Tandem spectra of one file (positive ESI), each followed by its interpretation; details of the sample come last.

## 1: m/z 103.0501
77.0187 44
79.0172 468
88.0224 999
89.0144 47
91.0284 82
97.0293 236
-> Tentative composition C3H7N2O2+. Some main peaks are unassigned, so the spectrum may be mixed. tR 1.9 min.

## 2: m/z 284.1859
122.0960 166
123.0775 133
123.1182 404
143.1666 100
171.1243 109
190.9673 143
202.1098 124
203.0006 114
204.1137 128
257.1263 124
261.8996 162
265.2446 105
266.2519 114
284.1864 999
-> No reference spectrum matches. No formula scored well. Mass differences fit C2H8NO4P to 143.1666. tR 2.1 min.

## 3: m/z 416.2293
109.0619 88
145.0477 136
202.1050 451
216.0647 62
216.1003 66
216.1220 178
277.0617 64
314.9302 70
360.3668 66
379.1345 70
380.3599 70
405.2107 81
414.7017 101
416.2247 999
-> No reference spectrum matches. No formula scored well. tR 2.1 min.

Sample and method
MS platform: maXis
Run type: pooled QC
Project: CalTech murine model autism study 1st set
